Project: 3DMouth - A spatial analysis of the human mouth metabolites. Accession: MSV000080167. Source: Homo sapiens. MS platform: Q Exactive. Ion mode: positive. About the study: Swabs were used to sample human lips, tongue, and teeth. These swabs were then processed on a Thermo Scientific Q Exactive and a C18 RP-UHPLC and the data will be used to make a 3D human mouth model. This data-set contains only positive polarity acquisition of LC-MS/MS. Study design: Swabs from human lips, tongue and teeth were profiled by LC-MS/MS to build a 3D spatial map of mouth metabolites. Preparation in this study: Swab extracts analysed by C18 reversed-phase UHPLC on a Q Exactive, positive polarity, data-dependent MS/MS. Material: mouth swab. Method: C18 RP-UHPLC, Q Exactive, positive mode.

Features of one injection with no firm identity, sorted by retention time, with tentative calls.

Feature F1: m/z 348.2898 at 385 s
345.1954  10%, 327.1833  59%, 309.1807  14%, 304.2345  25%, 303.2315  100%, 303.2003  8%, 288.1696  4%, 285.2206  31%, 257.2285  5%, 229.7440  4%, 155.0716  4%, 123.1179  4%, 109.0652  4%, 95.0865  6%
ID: Tentative composition C22H38NO2+.

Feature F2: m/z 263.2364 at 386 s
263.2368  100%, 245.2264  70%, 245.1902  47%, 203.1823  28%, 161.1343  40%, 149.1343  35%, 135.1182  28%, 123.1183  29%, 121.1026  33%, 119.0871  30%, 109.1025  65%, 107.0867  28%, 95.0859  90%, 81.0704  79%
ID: Ion formula C18H31O+; adduct and structure open. A better scan would help confirm this.
Fragment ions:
  263.2368: C18H31O+ precursor
  245.2264: C18H29+
  135.1182: C10H15+
  123.1183: C9H15+
  121.1026: C9H13+
  109.1025: C8H13+
  107.0867: C8H11+
  95.0859: C7H11+
  81.0704: C6H9+

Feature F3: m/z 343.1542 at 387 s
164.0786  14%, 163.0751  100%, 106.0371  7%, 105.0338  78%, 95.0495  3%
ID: Tentative composition C20H23O5+. Another ion of the same compound would help confirm this.
Fragment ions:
  163.0751: C10H11O2+
  105.0338: C7H5O+

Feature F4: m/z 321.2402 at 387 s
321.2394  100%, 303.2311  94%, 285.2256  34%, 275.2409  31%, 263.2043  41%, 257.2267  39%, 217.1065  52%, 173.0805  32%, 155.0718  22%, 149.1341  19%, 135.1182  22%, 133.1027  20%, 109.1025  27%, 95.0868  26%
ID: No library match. Formula: undetermined. Mass differences fit H2O to 303.2311, CH2O2 + H2O to 257.2267. Fragments with one fitting formula: 95.0868 C7H11+.

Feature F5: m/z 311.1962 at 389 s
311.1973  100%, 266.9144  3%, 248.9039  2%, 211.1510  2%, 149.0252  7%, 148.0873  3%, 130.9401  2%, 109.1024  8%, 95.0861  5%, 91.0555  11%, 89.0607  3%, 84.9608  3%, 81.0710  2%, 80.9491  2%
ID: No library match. Formula: undetermined. Fragments with one fitting formula: 148.0873 C8H10N3+, 109.1024 C8H13+, 95.0861 C7H11+, 91.0555 C7H7+, 89.0607 C4H9O2+, 81.0710 C6H9+. Commonly read as 91.0555 (benzyl or tropylium), 89.0607 (polyethylene glycol unit), though other structures fit.

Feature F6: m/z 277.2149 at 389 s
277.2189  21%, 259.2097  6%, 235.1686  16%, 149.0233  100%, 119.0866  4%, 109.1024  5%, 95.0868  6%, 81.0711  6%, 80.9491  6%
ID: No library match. Formula: undetermined. Mass differences fit C3H6 to 235.1686. Fragments with one fitting formula: 109.1024 C8H13+, 95.0868 C7H11+, 81.0711 C6H9+.

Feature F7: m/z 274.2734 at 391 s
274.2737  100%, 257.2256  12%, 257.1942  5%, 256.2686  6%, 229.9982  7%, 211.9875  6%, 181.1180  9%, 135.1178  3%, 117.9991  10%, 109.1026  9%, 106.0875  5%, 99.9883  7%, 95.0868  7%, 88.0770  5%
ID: Tentative composition C16H36NO2+.

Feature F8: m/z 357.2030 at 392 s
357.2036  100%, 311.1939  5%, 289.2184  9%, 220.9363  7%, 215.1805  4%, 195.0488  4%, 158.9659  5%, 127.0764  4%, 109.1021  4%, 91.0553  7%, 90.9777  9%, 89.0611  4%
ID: Tentative composition C20H30NaO4+.
Fragment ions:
  357.2036: C20H30NaO4+ precursor
  289.2184: C19H29O2+
  215.1805: C16H23+
  127.0764: C7H11O2+
  109.1021: C8H13+
  91.0553: C7H7+

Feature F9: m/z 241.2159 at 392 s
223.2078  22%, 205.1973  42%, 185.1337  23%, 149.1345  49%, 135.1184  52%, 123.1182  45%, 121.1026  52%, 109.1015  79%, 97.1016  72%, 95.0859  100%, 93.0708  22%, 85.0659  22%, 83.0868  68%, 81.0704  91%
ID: C15H29O2+; most likely C15H28O2 as [M+H]+. No structure assigned.
Fragment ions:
  223.2078: C15H27O+
  123.1182: C9H15+
  121.1026: C9H13+
  109.1015: C8H13+
  97.1016: C7H13+
  95.0859: C7H11+
  93.0708: C7H9+
  85.0659: C5H9O+
  83.0868: C6H11+
  81.0704: C6H9+

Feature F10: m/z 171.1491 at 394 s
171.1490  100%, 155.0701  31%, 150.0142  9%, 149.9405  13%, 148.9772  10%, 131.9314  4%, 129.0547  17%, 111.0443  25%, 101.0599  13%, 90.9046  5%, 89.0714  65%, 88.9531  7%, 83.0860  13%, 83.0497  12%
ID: C9H19N2O+; most likely C9H18N2O as [M+H]+. No structure assigned.

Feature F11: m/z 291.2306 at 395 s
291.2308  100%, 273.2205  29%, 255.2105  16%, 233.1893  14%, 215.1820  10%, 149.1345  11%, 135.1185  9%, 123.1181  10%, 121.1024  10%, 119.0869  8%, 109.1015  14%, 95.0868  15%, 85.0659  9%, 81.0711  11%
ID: Tentative composition C17H32NaO2+.
Fragment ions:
  291.2308: C17H32NaO2+ precursor
  273.2205: C17H30NaO+
  233.1893: C14H26NaO+
  123.1181: C9H15+
  121.1024: C9H13+
  119.0869: C9H11+
  109.1015: C8H13+
  95.0868: C7H11+
  85.0659: C5H9O+
  81.0711: C6H9+

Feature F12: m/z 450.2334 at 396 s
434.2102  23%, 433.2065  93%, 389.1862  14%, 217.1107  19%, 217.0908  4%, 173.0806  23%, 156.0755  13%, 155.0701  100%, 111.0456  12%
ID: Ion formula C20H36NO10+; adduct and structure open. Another ion of the same compound would help confirm this.

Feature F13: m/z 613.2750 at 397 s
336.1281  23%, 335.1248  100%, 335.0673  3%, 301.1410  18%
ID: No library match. Formula candidates: C32H41N2O10+ 0.13.

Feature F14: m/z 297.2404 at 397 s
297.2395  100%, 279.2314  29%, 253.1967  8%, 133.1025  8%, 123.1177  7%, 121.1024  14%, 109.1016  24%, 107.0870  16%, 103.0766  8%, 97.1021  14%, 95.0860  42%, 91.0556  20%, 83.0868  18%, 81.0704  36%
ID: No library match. Formula: undetermined. Mass differences fit H2O to 279.2314. Fragments with one fitting formula: 103.0766 C5H11O2+, 97.1021 C7H13+, 95.0860 C7H11+, 81.0704 C6H9+.

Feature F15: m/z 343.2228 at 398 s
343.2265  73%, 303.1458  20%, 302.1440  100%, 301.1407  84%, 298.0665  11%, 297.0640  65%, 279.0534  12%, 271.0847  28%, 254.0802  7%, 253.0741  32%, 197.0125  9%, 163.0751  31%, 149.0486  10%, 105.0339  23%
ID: Tentative composition C20H32NaO3+. A better scan would help confirm this. Some main peaks are unassigned, so the spectrum may be mixed.

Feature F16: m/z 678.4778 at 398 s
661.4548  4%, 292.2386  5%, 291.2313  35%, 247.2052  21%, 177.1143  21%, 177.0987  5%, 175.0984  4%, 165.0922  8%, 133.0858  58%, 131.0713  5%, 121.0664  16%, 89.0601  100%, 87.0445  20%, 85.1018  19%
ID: [M+NH4]+ of C35H64O11; a weak lead is CCCCCCCCCc1ccc(OCCOCCOCCOCCOCCOCCOCCOCCOCCOCCO)cc1 or something close to it.
Fragment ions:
  661.4548: C35H65O11+
  165.0922: C10H13O2+
  133.0858: C6H13O3+
  131.0713: C6H11O3+
  89.0601: C4H9O2+
  87.0445: C4H7O2+
  85.1018: C6H13+
Candidates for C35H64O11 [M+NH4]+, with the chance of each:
  CCCCCCCCCc1ccc(OCCOCCOCCOCCOCCOCCOCCOCCOCCOCCO)cc1 (0.18)
  CCCCCCC(C)(C)c1ccc(OCCOCCOCCOCCOCCOCCOCCOCCOCCOCCO)cc1 (0.14)
  CC(C)CC(C)CC(C)c1ccc(OCCOCCOCCOCCOCCOCCOCCOCCOCCOCCO)cc1 (0.06)
  other (0.62)

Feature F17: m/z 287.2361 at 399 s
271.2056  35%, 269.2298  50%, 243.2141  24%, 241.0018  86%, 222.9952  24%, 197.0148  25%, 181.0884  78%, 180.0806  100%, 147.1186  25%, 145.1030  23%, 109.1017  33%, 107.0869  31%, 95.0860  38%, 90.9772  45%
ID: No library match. Formula: undetermined. Fragments with one fitting formula: 109.1017 C8H13+, 95.0860 C7H11+.

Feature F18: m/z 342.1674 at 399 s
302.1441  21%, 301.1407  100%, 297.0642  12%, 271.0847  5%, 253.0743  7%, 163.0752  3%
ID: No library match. Formula: undetermined.

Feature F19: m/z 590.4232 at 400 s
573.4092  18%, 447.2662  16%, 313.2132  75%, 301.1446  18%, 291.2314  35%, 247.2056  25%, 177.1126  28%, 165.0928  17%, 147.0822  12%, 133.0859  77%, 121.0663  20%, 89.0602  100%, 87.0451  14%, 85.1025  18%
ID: Tentatively CCCCCCCCCc1ccc(OCCOCCOCCOCCOCCOCCOCCOCCO)cc1 (C31H56O9, [M+NH4]+). Likely class: Phenol ethers. A better scan would help confirm this.
Fragment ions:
  301.1446: C18H21O4+
  247.2056: C17H27O+
  121.0663: C8H9O+
  87.0451: C4H7O2+
  85.1025: C6H13+
Candidates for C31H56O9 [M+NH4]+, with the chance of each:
  CCCCCCCCCc1ccc(OCCOCCOCCOCCOCCOCCOCCOCCO)cc1 (0.57)
  other (0.43)

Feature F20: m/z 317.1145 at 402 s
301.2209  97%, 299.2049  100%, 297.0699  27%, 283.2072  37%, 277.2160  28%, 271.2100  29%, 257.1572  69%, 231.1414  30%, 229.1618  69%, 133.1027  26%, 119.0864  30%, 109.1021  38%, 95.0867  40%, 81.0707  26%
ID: Tentative composition C16H22KO4+. Another ion of the same compound would help confirm this.

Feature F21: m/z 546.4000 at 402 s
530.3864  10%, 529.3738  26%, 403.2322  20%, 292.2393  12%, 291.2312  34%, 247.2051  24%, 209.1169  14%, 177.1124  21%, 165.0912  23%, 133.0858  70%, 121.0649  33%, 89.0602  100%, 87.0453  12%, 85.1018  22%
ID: [M+NH4]+ of C29H52O8; a weak lead is CCCCCCCCCc1ccc(OCCOCCOCCOCCOCCOCCOCCO)cc1 or something close to it.
Fragment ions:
  529.3738: C29H53O8+
  165.0912: C10H13O2+
  121.0649: C8H9O+
  87.0453: C4H7O2+
  85.1018: C6H13+
Candidates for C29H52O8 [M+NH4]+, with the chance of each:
  CCCCCCCCCc1ccc(OCCOCCOCCOCCOCCOCCOCCO)cc1 (0.22)
  CCCCCCC(C)(C)c1ccc(OCCOCCOCCOCCOCCOCCOCCO)cc1 (0.18)
  other (0.60)

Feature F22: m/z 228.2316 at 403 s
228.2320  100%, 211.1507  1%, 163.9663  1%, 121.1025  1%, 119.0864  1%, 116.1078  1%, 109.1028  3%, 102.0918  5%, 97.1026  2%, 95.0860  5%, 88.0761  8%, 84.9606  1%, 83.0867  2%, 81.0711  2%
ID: C14H30NO+; most likely C14H29NO as [M+H]+. No structure assigned.
Fragment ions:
  228.2320: C14H30NO+ precursor
  121.1025: C9H13+
  116.1078: C6H14NO+
  102.0918: C5H12NO+
  95.0860: C7H11+
  88.0761: C4H10NO+
  83.0867: C6H11+
  81.0711: C6H9+
Candidates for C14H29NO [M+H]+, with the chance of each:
  Tetradecanamide, CCCCCCCCCCCCCC(N)=O (0.21)
  other (0.79)

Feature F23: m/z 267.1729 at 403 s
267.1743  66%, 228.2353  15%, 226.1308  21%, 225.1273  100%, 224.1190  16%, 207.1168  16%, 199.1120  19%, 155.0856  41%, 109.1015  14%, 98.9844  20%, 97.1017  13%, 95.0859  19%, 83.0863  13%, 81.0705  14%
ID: Tentative composition C19H23O+. This spectrum alone may not be enough to confirm it.

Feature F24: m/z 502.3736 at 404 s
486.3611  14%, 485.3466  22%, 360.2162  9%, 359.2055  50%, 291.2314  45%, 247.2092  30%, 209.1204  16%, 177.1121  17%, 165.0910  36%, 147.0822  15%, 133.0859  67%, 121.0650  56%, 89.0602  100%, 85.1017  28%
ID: [M+NH4]+ of C27H48O7; a weak lead is CCCCCCCCCc1ccc(OCCOCCOCCOCCOCCOCCO)cc1 or something close to it.
Fragment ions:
  209.1204: C15H15N+•
  165.0910: C10H13O2+
  121.0650: C8H9O+
  85.1017: C6H13+
Candidates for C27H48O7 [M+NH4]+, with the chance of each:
  CCCCCCC(C)(C)c1ccc(OCCOCCOCCOCCOCCOCCO)cc1 (0.21)
  CCCCCCCCCc1ccc(OCCOCCOCCOCCOCCOCCO)cc1 (0.14)
  other (0.65)

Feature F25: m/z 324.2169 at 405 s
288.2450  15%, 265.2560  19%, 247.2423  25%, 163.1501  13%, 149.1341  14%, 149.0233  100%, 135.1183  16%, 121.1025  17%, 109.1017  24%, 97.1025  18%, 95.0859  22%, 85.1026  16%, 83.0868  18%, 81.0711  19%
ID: C18H30NO4+; most likely C18H26O4 as [M+NH4]+. No structure assigned.
Fragment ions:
  149.1341: C11H17+
  149.0233: C8H5O3+
  135.1183: C10H15+
  121.1025: C9H13+
  109.1017: C8H13+
  97.1025: C7H13+
  95.0859: C7H11+
  85.1026: C6H13+
  83.0868: C6H11+
  81.0711: C6H9+
Candidates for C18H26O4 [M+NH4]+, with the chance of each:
  1-O-butyl 2-O-hexyl benzene-1,2-dicarboxylate, CCCCCCOC(=O)c1ccccc1C(=O)OCCCC (0.11)
  other (0.89)

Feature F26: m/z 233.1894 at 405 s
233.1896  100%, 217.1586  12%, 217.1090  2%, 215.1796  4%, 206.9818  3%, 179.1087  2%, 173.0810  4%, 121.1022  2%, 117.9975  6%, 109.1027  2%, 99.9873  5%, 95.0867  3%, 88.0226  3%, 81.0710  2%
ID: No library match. Formula: undetermined. Mass differences fit H2O to 215.1796. Fragments with one fitting formula: 121.1022 C9H13+, 95.0867 C7H11+, 81.0710 C6H9+.

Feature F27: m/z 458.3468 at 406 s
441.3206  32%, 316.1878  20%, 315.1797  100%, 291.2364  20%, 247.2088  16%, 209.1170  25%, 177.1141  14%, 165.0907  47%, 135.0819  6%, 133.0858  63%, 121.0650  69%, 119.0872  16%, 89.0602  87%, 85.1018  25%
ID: Ion formula C25H48NO6+; adduct and structure open. Another ion of the same compound would help confirm this.

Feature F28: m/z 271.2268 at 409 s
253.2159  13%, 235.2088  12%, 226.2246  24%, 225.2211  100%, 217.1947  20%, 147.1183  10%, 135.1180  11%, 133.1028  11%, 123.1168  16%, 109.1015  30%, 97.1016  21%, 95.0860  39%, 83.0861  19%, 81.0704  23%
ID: C16H31O3+; most likely C16H30O3 as [M+H]+. No structure assigned.
Fragment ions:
  147.1183: C11H15+
  135.1180: C10H15+
  133.1028: C10H13+
  123.1168: C9H15+
  109.1015: C8H13+
  97.1016: C7H13+
  95.0860: C7H11+
  83.0861: C6H11+
  81.0704: C6H9+
Candidates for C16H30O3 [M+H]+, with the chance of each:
  5-Oxohexadecanoic acid, CCCCCCCCCCCC(=O)CCCC(=O)O (0.38)
  other (0.62)

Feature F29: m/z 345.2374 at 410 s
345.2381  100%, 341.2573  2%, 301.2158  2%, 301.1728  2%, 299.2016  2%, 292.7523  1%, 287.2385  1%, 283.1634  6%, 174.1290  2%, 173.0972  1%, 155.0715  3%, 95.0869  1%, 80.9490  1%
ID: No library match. Formula: undetermined. Fragments with one fitting formula: 174.1290 C12H16N+.
